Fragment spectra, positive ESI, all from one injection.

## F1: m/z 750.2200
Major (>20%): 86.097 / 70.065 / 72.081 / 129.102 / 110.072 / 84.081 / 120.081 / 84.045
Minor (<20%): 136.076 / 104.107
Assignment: Low-mass fragments fit 136.076 C8H10NO+, 129.102 C6H13N2O+, 120.081 C8H10N+, 86.097 C5H12N+, 84.081 C5H10N+, 84.045 C4H6NO+, 72.081 C4H10N+, 70.065 C4H8N+. Possible markers: 136.076 (tyrosine immonium), 120.081 (phenylalanine immonium), 86.097 (leucine or isoleucine immonium). Tentative formulas, best first: C29H40N3O20+ 0.14. RT 6.1 min.

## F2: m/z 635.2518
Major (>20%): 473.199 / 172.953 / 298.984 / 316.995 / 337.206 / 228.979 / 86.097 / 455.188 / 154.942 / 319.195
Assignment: Mass differences fit C6H10O5 to 473.199, C6H12O6 to 455.188. Low-mass fragments fit 86.097 C5H12N+. Possible markers: 86.097 (leucine or isoleucine immonium). RT 5.9 min.

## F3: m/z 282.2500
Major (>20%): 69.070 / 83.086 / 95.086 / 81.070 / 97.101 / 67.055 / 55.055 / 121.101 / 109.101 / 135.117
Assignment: Tentative composition C18H33O2+. What was isolated is the M+1 isotope of that ion. Estimated probability 0.70. RT 6.5 min.

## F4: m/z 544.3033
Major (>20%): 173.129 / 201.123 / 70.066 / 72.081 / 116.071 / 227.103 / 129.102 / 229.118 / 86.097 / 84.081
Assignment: Low-mass fragments fit 173.129 C8H17N2O2+, 129.102 C6H13N2O+, 116.071 C5H10NO2+, 86.097 C5H12N+, 84.081 C5H10N+, 72.081 C4H10N+, 70.066 C4H8N+. Possible markers: 86.097 (leucine or isoleucine immonium), 84.081 (lysine or pipecolate immonium), 70.066 (proline immonium). RT 2.1 min.

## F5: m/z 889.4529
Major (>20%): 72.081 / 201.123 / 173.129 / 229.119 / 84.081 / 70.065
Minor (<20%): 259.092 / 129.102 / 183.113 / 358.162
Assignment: Low-mass fragments fit 173.129 C8H17N2O2+, 129.102 C6H13N2O+, 84.081 C5H10N+, 72.081 C4H10N+, 70.065 C4H8N+. Possible markers: 84.081 (lysine or pipecolate immonium), 70.065 (proline immonium). RT 2.7 min.

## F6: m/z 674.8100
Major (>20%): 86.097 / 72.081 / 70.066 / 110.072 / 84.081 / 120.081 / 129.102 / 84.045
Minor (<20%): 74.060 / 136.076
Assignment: Low-mass fragments fit 129.102 C6H13N2O+, 120.081 C8H10N+, 110.072 C5H8N3+, 86.097 C5H12N+, 84.081 C5H10N+, 84.045 C4H6NO+, 72.081 C4H10N+, 70.066 C4H8N+. Possible markers: 120.081 (phenylalanine immonium), 110.072 (histidine immonium), 86.097 (leucine or isoleucine immonium). RT 5.5 min.

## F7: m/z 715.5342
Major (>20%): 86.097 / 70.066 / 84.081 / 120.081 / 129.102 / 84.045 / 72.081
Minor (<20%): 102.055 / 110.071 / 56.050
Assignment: Tentative composition C36H71N6O8+. This ion alone may not settle the call. Estimated probability 0.56. RT 4.5 min.

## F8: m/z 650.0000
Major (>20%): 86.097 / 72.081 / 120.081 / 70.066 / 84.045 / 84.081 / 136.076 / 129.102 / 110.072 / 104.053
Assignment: Low-mass fragments fit 136.076 C8H10NO+, 120.081 C8H10N+, 110.072 C5H8N3+, 86.097 C5H12N+, 84.081 C5H10N+, 84.045 C4H6NO+, 72.081 C4H10N+, 70.066 C4H8N+. Possible markers: 136.076 (tyrosine immonium), 120.081 (phenylalanine immonium), 110.072 (histidine immonium). RT 5.6 min.

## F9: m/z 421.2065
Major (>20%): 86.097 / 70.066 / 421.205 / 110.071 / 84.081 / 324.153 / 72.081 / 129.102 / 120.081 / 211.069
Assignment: Low-mass fragments fit 129.102 C6H13N2O+, 120.081 C8H10N+, 110.071 C5H8N3+, 86.097 C5H12N+, 84.081 C5H10N+, 72.081 C4H10N+, 70.066 C4H8N+. Possible markers: 120.081 (phenylalanine immonium), 110.071 (histidine immonium), 86.097 (leucine or isoleucine immonium). RT 2.8 min.

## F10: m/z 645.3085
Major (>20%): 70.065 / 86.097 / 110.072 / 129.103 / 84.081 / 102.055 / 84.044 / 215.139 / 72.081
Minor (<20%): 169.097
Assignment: Tentative composition C27H45N6O12+. This ion alone may not settle the call. Estimated probability 0.73. RT 2.4 min.

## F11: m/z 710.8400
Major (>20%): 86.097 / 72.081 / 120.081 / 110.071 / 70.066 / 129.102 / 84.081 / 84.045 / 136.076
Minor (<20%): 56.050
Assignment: Low-mass fragments fit 129.102 C6H13N2O+, 120.081 C8H10N+, 110.071 C5H8N3+, 86.097 C5H12N+, 84.081 C5H10N+, 84.045 C4H6NO+, 72.081 C4H10N+, 70.066 C4H8N+. Possible markers: 120.081 (phenylalanine immonium), 110.071 (histidine immonium), 86.097 (leucine or isoleucine immonium). RT 5.9 min.

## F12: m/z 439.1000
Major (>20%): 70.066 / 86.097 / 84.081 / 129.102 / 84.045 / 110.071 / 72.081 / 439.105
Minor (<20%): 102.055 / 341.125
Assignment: Mass differences fit H3PO4 to 341.125. C17H20N4O8P+; most likely C17H19N4O8P as [M+H]+. No structure assigned. This scan alone may not settle the call. Estimated probability 0.72. RT 2.1 min.
Structure candidates, most likely first: Cc1cc2nc3c(O)nc(=O)nc-3n(CC(O)C(O)C3COP(=O)(O)O3)c2cc1C as [M+H]+ 12%; flavin mononucleotide, Cc1cc2nc3c(O)nc(=O)nc-3n(CC(O)C(O)C(O)COP(=O)(O)O)c2cc1C as [M+H-H2O]+ 3%; other 85%

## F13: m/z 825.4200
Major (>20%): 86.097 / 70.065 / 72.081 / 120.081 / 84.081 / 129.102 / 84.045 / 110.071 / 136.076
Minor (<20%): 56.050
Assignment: Low-mass fragments fit 129.102 C6H13N2O+, 120.081 C8H10N+, 110.071 C5H8N3+, 86.097 C5H12N+, 84.081 C5H10N+, 84.045 C4H6NO+, 72.081 C4H10N+, 70.065 C4H8N+. Possible markers: 120.081 (phenylalanine immonium), 110.071 (histidine immonium), 86.097 (leucine or isoleucine immonium). RT 5.5 min.

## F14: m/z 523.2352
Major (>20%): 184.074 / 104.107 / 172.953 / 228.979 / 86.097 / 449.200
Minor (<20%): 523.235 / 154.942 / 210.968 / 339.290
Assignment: Low-mass fragments fit 104.107 C5H14NO+, 86.097 C5H12N+. Possible markers: 104.107 (choline). RT 6.6 min.

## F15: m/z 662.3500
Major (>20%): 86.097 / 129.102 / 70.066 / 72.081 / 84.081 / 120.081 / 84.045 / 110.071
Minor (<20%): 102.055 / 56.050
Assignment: Low-mass fragments fit 129.102 C6H13N2O+, 120.081 C8H10N+, 110.071 C5H8N3+, 86.097 C5H12N+, 84.081 C5H10N+, 84.045 C4H6NO+, 72.081 C4H10N+, 70.066 C4H8N+. Possible markers: 120.081 (phenylalanine immonium), 110.071 (histidine immonium), 86.097 (leucine or isoleucine immonium). RT 4.3 min.

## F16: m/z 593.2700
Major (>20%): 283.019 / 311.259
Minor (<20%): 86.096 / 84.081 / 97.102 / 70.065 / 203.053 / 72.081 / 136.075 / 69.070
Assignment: Low-mass fragments fit 97.102 C7H13+, 86.096 C5H12N+, 84.081 C5H10N+, 72.081 C4H10N+, 70.065 C4H8N+. Possible markers: 86.096 (leucine or isoleucine immonium). Tentative formulas, best first: C29H41N2O11+ 0.14. RT 5.6 min.

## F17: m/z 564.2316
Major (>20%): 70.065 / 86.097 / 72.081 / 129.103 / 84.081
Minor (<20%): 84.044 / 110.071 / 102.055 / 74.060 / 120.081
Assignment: Low-mass fragments fit 129.103 C6H13N2O+, 110.071 C5H8N3+, 102.055 C4H8NO2+, 86.097 C5H12N+, 84.081 C5H10N+, 84.044 C4H6NO+, 72.081 C4H10N+, 70.065 C4H8N+. Possible markers: 110.071 (histidine immonium), 86.097 (leucine or isoleucine immonium), 84.081 (lysine or pipecolate immonium). RT 2.5 min.

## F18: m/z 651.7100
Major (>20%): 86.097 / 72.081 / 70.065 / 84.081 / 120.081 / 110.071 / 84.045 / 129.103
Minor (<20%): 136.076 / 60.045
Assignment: Low-mass fragments fit 129.103 C6H13N2O+, 120.081 C8H10N+, 110.071 C5H8N3+, 86.097 C5H12N+, 84.081 C5H10N+, 84.045 C4H6NO+, 72.081 C4H10N+, 70.065 C4H8N+. Possible markers: 120.081 (phenylalanine immonium), 110.071 (histidine immonium), 86.097 (leucine or isoleucine immonium). Tentative formulas, best first: C43H91N2O+ 0.10. RT 5.7 min.

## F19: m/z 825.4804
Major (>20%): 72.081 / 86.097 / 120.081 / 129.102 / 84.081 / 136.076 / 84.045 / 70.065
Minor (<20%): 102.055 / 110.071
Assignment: Low-mass fragments fit 136.076 C8H10NO+, 129.102 C6H13N2O+, 120.081 C8H10N+, 86.097 C5H12N+, 84.081 C5H10N+, 84.045 C4H6NO+, 72.081 C4H10N+, 70.065 C4H8N+. Possible markers: 136.076 (tyrosine immonium), 120.081 (phenylalanine immonium), 86.097 (leucine or isoleucine immonium). RT 4.5 min.

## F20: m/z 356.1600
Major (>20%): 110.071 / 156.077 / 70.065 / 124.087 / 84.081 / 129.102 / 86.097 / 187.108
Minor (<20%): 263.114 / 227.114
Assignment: Low-mass fragments fit 156.077 C6H10N3O2+, 129.102 C6H13N2O+, 124.087 C6H10N3+, 110.071 C5H8N3+, 86.097 C5H12N+, 84.081 C5H10N+, 70.065 C4H8N+. Possible markers: 110.071 (histidine immonium), 86.097 (leucine or isoleucine immonium), 84.081 (lysine or pipecolate immonium). RT 0.4 min.

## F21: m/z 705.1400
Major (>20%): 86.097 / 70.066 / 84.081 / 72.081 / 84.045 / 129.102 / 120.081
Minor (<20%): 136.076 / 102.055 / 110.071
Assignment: Low-mass fragments fit 136.076 C8H10NO+, 129.102 C6H13N2O+, 120.081 C8H10N+, 86.097 C5H12N+, 84.081 C5H10N+, 84.045 C4H6NO+, 72.081 C4H10N+, 70.066 C4H8N+. Possible markers: 136.076 (tyrosine immonium), 120.081 (phenylalanine immonium), 84.081 (lysine or pipecolate immonium). RT 5.5 min.

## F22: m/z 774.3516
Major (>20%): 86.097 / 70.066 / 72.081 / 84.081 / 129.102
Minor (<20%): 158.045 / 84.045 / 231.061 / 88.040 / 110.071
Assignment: Low-mass fragments fit 129.102 C6H13N2O+, 110.071 C5H8N3+, 88.040 C3H6NO2+, 86.097 C5H12N+, 84.081 C5H10N+, 84.045 C4H6NO+, 72.081 C4H10N+, 70.066 C4H8N+. Possible markers: 86.097 (leucine or isoleucine immonium), 84.081 (lysine or pipecolate immonium), 70.066 (proline immonium). RT 3.3 min.

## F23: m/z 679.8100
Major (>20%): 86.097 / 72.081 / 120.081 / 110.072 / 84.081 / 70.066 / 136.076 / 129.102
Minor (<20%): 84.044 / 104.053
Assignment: Low-mass fragments fit 136.076 C8H10NO+, 129.102 C6H13N2O+, 120.081 C8H10N+, 110.072 C5H8N3+, 86.097 C5H12N+, 84.081 C5H10N+, 72.081 C4H10N+, 70.066 C4H8N+. Possible markers: 136.076 (tyrosine immonium), 120.081 (phenylalanine immonium), 110.072 (histidine immonium). RT 5.7 min.

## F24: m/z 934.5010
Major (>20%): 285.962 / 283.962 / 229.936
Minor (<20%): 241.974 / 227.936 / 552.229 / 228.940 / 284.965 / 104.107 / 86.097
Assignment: Low-mass fragments fit 104.107 C5H14NO+, 86.097 C5H12N+. RT 6.9 min.

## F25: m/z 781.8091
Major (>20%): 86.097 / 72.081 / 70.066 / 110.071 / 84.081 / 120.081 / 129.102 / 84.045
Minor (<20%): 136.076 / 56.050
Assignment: Low-mass fragments fit 129.102 C6H13N2O+, 120.081 C8H10N+, 110.071 C5H8N3+, 86.097 C5H12N+, 84.081 C5H10N+, 84.045 C4H6NO+, 72.081 C4H10N+, 70.066 C4H8N+. Possible markers: 120.081 (phenylalanine immonium), 110.071 (histidine immonium), 86.097 (leucine or isoleucine immonium). RT 5.2 min.

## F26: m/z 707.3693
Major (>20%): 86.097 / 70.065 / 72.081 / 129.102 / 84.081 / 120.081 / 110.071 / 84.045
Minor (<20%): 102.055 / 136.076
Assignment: Low-mass fragments fit 129.102 C6H13N2O+, 120.081 C8H10N+, 110.071 C5H8N3+, 86.097 C5H12N+, 84.081 C5H10N+, 84.045 C4H6NO+, 72.081 C4H10N+, 70.065 C4H8N+. Possible markers: 120.081 (phenylalanine immonium), 110.071 (histidine immonium), 86.097 (leucine or isoleucine immonium). RT 3.6 min.

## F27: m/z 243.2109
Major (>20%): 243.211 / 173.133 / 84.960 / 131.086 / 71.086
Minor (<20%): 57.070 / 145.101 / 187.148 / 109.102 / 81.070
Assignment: Mass differences fit C4H8 to 187.148. Composition C18H27+; not identified further. This scan alone may not settle the call. Estimated probability 0.98. RT 6.7 min.

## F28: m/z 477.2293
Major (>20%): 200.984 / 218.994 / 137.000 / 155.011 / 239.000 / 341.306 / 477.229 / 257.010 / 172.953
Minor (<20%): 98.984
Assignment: Unassigned. RT 7.5 min.

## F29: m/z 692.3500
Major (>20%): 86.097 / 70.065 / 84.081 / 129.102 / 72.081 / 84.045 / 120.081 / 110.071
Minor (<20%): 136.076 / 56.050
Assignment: Low-mass fragments fit 129.102 C6H13N2O+, 120.081 C8H10N+, 110.071 C5H8N3+, 86.097 C5H12N+, 84.081 C5H10N+, 84.045 C4H6NO+, 72.081 C4H10N+, 70.065 C4H8N+. Possible markers: 120.081 (phenylalanine immonium), 110.071 (histidine immonium), 86.097 (leucine or isoleucine immonium). RT 3.6 min.

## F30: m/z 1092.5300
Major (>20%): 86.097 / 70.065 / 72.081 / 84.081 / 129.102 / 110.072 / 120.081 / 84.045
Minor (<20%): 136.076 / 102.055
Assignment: Low-mass fragments fit 129.102 C6H13N2O+, 120.081 C8H10N+, 110.072 C5H8N3+, 86.097 C5H12N+, 84.081 C5H10N+, 84.045 C4H6NO+, 72.081 C4H10N+, 70.065 C4H8N+. Possible markers: 120.081 (phenylalanine immonium), 110.072 (histidine immonium), 86.097 (leucine or isoleucine immonium). RT 4.2 min.

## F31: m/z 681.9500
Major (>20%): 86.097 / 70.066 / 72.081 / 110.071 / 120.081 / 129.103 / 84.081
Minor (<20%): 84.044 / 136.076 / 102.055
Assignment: Low-mass fragments fit 129.103 C6H13N2O+, 120.081 C8H10N+, 110.071 C5H8N3+, 86.097 C5H12N+, 84.081 C5H10N+, 84.044 C4H6NO+, 72.081 C4H10N+, 70.066 C4H8N+. Possible markers: 120.081 (phenylalanine immonium), 110.071 (histidine immonium), 86.097 (leucine or isoleucine immonium). RT 5.6 min.

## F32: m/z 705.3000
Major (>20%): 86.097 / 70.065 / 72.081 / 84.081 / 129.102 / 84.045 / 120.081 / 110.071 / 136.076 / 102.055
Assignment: Low-mass fragments fit 129.102 C6H13N2O+, 120.081 C8H10N+, 110.071 C5H8N3+, 86.097 C5H12N+, 84.081 C5H10N+, 84.045 C4H6NO+, 72.081 C4H10N+, 70.065 C4H8N+. Possible markers: 120.081 (phenylalanine immonium), 110.071 (histidine immonium), 86.097 (leucine or isoleucine immonium). RT 5.0 min.

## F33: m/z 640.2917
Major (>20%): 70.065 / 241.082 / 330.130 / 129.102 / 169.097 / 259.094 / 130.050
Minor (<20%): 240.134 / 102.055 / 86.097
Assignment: Low-mass fragments fit 130.050 C5H8NO3+, 102.055 C4H8NO2+, 86.097 C5H12N+, 70.065 C4H8N+. Possible markers: 86.097 (leucine or isoleucine immonium), 70.065 (proline immonium). RT 2.3 min.

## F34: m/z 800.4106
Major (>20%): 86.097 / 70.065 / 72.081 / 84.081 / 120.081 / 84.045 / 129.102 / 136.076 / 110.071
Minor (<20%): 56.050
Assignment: Low-mass fragments fit 136.076 C8H10NO+, 129.102 C6H13N2O+, 120.081 C8H10N+, 86.097 C5H12N+, 84.081 C5H10N+, 84.045 C4H6NO+, 72.081 C4H10N+, 70.065 C4H8N+. Possible markers: 136.076 (tyrosine immonium), 120.081 (phenylalanine immonium), 86.097 (leucine or isoleucine immonium). RT 4.7 min.

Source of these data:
Organism: Mus musculus
Mass spectrometer: Q Exactive
Study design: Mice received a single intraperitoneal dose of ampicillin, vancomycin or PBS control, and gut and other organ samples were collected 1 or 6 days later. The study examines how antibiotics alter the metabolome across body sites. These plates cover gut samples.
This injection: method: reverse phase C18, positive ESI, Q Exactive; extract: methanol-water (1:1); material: duodenum
Dataset: ABX 3D Mouse Plates 1-16
Tags: 3DMouse
Repository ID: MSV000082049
